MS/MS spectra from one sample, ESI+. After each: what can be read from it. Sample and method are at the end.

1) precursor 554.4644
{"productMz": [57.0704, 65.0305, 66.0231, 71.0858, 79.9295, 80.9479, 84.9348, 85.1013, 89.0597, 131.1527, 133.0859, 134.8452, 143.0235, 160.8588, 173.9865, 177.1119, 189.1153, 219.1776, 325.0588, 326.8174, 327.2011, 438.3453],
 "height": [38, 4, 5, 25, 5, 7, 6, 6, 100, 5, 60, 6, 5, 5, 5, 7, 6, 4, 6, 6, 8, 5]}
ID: Tentatively CCCCCCCCCCCCCCCOCCOCCOCCOCCOCCOCCOCCO or a related isomer (C29H60O8, [M+NH4]+). Estimated probability 0.60. Retention 492 s.
Peaks:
  m/z 57.0704 C4H9+
  m/z 71.0858 C5H11+
  m/z 85.1013 C6H13+
  m/z 327.2011 C14H31O8+
  m/z 438.3453 C22H48NO7+ (C7H16O lost)
Structure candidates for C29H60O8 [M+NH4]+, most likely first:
  0.60 CCCCCCCCCCCCCCCOCCOCCOCCOCCOCCOCCOCCO
  0.40 other

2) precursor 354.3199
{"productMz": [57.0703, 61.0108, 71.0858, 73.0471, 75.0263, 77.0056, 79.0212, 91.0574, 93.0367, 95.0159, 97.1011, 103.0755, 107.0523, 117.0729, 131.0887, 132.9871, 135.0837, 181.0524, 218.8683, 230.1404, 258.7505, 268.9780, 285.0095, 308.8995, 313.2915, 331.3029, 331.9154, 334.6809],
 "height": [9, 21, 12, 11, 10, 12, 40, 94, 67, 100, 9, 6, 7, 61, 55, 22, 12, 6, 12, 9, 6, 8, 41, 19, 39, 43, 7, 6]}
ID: Small ions: 97.1011 C7H13+, 71.0858 C5H11+, 57.0703 C4H9+. Retention 493 s.

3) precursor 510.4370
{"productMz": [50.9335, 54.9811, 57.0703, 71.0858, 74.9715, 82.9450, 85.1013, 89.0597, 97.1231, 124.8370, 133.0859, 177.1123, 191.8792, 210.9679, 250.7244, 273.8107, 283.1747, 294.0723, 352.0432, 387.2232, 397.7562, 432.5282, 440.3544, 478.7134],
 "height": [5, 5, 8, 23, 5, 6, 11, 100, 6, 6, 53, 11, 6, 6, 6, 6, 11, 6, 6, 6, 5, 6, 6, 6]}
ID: Tentatively CCCCCCCCCCCCCCCOCCOCCOCCOCCOCCOCCO or a related isomer (C27H56O7, [M+NH4]+). Estimated probability 0.62. Retention 494 s.
Peaks:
  m/z 57.0703 C4H9+
  m/z 71.0858 C5H11+
  m/z 85.1013 C6H13+
  m/z 283.1747 C12H27O7+
Structure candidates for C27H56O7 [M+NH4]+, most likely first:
  0.62 CCCCCCCCCCCCCCCOCCOCCOCCOCCOCCOCCO
  0.38 other

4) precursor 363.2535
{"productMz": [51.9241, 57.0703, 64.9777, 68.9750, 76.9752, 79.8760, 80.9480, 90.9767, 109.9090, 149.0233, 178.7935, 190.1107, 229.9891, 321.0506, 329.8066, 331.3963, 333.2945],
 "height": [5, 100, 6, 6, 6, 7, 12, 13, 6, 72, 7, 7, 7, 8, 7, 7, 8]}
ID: The ion is C22H35O4+. A better scan would help confirm this. Estimated probability 0.94. Retention 511 s.
Peaks:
  m/z 57.0703 C4H9+
  m/z 149.0233 C8H5O3+
Structure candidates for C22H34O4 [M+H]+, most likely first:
  0.16 Diisoheptyl phthalate, CC(C)CCCCOC(=O)c1ccccc1C(=O)OCCCCC(C)C
  0.10 Diheptyl phthalate, CCCCCCCOC(=O)c1ccccc1C(=O)OCCCCCCC
  0.74 other

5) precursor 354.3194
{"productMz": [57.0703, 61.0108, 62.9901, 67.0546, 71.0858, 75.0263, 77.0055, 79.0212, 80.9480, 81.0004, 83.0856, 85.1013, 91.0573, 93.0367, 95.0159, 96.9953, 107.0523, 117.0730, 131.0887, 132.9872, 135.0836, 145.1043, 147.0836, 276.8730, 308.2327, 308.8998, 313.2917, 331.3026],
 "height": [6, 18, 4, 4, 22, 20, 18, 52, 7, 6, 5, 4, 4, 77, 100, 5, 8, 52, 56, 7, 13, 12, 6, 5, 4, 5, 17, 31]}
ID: Small ions: 83.0856 C6H11+, 71.0858 C5H11+, 57.0703 C4H9+. Retention 515 s.

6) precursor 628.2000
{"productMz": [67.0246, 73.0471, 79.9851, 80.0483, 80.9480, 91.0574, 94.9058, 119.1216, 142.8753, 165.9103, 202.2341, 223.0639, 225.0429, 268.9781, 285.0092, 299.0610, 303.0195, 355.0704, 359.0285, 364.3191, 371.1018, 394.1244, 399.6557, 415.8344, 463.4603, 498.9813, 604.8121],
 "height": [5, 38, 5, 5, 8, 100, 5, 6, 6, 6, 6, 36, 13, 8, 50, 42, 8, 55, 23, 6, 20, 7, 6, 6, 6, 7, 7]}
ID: Reads as siloxane background ion. Estimated probability 0.95. Retention 528 s.

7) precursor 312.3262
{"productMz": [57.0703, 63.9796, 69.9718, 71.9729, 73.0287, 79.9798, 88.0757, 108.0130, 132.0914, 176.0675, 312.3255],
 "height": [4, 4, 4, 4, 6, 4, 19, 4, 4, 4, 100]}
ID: Ion C20H42NO+, likely [M+H]+ of C20H41NO; structure open. Retention 540 s.

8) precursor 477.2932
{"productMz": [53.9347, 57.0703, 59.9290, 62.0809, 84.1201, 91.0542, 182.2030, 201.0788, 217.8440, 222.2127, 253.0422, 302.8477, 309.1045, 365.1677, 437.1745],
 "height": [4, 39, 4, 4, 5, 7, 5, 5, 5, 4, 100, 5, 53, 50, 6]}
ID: Tentative composition C28H43FO3P+. Estimated probability 0.62. Retention 566 s.
Peaks:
  m/z 57.0703 C4H9+
  m/z 309.1045 C16H19FO3P+ (C12H24 lost)
  m/z 365.1677 C20H27FO3P+ (C8H16 lost)
Structure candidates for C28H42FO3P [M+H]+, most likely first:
  0.49 CC(C)(C)c1ccc(OP(=O)(F)Oc2ccc(C(C)(C)C)cc2C(C)(C)C)c(C(C)(C)C)c1
  0.51 other

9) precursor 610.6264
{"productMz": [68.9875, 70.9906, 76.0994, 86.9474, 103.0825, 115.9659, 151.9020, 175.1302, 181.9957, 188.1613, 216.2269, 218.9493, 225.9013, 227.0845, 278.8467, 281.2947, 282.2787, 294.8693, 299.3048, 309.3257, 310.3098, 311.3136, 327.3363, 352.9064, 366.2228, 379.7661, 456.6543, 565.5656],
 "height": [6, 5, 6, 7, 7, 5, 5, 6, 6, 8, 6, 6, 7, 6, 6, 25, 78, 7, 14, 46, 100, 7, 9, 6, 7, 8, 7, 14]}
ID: Tentative composition C38H80N3O2+. Another ion of the same compound would help confirm this. Estimated probability 0.65. Retention 591 s.
Peaks:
  m/z 281.2947 C18H37N2+
  m/z 282.2787 C18H36NO+
  m/z 299.3048 C18H39N2O+
  m/z 309.3257 C20H41N2+
  m/z 310.3098 C20H40NO+
  m/z 327.3363 C20H43N2O+
  m/z 565.5656 C36H73N2O2+ (C2H7N lost)

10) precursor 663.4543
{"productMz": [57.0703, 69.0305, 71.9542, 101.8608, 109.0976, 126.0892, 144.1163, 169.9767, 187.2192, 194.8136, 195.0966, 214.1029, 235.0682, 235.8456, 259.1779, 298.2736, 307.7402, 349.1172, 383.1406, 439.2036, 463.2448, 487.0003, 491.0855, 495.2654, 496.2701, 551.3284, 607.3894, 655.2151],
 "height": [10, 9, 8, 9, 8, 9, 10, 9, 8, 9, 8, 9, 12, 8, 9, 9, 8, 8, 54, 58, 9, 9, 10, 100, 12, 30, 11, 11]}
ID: Ion C42H64O4P+, likely [M+H]+ of C42H63O4P; structure open. Likely class: Organic phosphoric acids and derivatives. Estimated probability 0.78. Retention 637 s.
Peaks:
  m/z 57.0703 C4H9+
  m/z 383.1406 C22H24O4P+
  m/z 439.2036 C26H32O4P+
  m/z 495.2654 C30H40O4P+ (C12H24 lost)
  m/z 551.3284 C34H48O4P+ (C8H16 lost)
  m/z 607.3894 C38H56O4P+ (C4H8 lost)
Structure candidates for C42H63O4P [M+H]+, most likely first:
  0.17 Tris(2,4-di-tert-butylphenyl)phosphate, CC(C)(C)c1ccc(OP(=O)(Oc2ccc(C(C)(C)C)cc2C(C)(C)C)Oc2ccc(C(C)(C)C)cc2C(C)(C)C)c(C(C)(C)C)c1
  0.07 tris(2,3-ditert-butylphenyl) phosphate, CC(C)(C)c1cccc(OP(=O)(Oc2cccc(C(C)(C)C)c2C(C)(C)C)Oc2cccc(C(C)(C)C)c2C(C)(C)C)c1C(C)(C)C
  0.07 tris(2,6-ditert-butylphenyl) phosphate, CC(C)(C)c1cccc(C(C)(C)C)c1OP(=O)(Oc1c(C(C)(C)C)cccc1C(C)(C)C)Oc1c(C(C)(C)C)cccc1C(C)(C)C
  0.05 tris(2,5-ditert-butylphenyl) phosphate, CC(C)(C)c1ccc(C(C)(C)C)c(OP(=O)(Oc2cc(C(C)(C)C)ccc2C(C)(C)C)Oc2cc(C(C)(C)C)ccc2C(C)(C)C)c1
  0.64 other

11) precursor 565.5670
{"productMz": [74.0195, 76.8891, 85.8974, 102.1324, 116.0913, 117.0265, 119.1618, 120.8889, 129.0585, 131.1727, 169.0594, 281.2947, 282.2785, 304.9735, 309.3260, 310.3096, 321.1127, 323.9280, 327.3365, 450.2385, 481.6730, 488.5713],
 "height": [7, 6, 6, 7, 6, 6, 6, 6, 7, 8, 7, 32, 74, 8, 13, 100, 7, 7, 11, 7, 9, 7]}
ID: Tentatively N-[2-(hexadecanoylamino)ethyl]octadecanamide, CCCCCCCCCCCCCCCCCC(=O)NCCNC(=O)CCCCCCCCCCCCCCC or a related isomer (C36H72N2O2, [M+H]+). A better scan would help confirm this. Estimated probability 0.69. Retention 662 s.
Peaks:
  m/z 281.2947 C18H37N2+
  m/z 282.2785 C18H36NO+
  m/z 309.3260 C20H41N2+
  m/z 310.3096 C20H40NO+
  m/z 327.3365 C20H43N2O+
Structure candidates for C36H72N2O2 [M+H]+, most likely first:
  0.69 N-[2-(hexadecanoylamino)ethyl]octadecanamide, CCCCCCCCCCCCCCCCCC(=O)NCCNC(=O)CCCCCCCCCCCCCCC
  0.31 other

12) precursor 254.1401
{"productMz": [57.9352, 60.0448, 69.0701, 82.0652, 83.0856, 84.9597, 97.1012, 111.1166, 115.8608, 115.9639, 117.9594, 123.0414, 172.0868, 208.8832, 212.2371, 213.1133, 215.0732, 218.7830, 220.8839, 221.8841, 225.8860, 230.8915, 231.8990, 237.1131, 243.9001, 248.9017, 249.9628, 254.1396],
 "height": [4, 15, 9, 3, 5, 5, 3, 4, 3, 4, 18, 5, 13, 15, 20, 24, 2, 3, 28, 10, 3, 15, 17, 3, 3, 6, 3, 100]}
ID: Tentative composition C14H16N5+. Another ion of the same compound would help confirm this. Retention 714 s.

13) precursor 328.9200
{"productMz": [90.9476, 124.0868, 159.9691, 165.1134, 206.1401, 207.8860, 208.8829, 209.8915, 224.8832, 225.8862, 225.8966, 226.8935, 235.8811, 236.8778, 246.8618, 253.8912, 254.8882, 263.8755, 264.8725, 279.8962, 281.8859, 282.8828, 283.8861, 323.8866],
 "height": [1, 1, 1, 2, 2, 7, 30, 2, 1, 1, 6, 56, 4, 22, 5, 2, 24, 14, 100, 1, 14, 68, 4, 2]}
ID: Reads as inorganic or metal-containing ion. Estimated probability 0.80. Retention 717 s.

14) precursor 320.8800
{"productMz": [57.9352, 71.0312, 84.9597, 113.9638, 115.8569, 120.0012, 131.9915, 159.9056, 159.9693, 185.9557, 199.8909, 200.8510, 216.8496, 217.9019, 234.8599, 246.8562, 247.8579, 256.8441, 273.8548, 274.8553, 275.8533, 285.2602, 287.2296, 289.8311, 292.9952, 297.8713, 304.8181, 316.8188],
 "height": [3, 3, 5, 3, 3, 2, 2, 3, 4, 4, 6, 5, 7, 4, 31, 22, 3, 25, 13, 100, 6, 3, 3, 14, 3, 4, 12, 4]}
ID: Reads as inorganic or metal-containing ion. Estimated probability 0.80. Retention 717 s.

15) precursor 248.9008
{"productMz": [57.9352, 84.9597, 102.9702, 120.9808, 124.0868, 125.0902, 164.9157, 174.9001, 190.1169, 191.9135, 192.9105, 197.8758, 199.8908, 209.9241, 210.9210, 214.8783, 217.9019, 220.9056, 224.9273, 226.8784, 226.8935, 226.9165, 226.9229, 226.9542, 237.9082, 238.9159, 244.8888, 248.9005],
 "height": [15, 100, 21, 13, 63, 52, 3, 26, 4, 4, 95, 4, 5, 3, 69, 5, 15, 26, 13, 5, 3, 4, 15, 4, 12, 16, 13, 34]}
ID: Reads as inorganic or metal-containing ion. Estimated probability 0.80. Retention 719 s.

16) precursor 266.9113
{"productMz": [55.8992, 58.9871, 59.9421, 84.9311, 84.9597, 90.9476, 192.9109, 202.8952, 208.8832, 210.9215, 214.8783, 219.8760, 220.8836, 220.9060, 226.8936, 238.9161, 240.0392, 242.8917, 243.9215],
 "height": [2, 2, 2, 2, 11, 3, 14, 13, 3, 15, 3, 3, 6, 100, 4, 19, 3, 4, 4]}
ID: Tentative composition C4H5BrNaO7+. A better scan would help confirm this. Estimated probability 0.78. Retention 721 s.
Peaks:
  m/z 192.9109 C2H3BrNaO4+ (C2H2O3 lost)
  m/z 202.8952 C3HBrNaO4+ (CH2O2 + H2O lost)
  m/z 210.9215 C2H5BrNaO5+ (C2O2 lost)
  m/z 220.9060 C3H3BrNaO5+ (CH2O2 lost)
  m/z 238.9161 C3H5BrNaO6+ (CO lost)

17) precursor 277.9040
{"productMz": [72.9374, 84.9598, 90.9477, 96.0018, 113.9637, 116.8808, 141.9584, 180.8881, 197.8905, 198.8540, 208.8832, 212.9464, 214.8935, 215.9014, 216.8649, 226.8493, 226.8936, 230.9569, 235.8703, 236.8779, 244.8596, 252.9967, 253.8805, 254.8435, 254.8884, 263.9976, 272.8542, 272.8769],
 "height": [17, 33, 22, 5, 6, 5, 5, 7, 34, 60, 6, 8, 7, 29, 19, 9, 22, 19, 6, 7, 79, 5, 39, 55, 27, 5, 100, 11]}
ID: Reads as inorganic or metal-containing ion. Estimated probability 0.80. Retention 725 s.

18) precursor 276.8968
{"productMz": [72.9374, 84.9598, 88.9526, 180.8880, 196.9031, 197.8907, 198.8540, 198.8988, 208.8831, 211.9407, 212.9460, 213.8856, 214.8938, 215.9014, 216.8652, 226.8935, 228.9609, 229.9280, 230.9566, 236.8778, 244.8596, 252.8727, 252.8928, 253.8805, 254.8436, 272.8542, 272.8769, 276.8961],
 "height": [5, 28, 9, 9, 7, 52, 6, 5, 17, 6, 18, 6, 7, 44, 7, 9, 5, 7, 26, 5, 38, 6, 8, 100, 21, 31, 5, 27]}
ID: Reads as inorganic or metal-containing ion. A better scan would help confirm this. Estimated probability 0.78. Retention 725 s.

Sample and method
Instrument: Q Exactive
Study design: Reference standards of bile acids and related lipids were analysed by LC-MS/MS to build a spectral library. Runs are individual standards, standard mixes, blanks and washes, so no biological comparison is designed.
Run details: run type: standard; material: cholic acid conjugated with Ile; method: C18 reverse phase, positive ESI, Q Exactive
Dataset: ONR Primary Bile acids
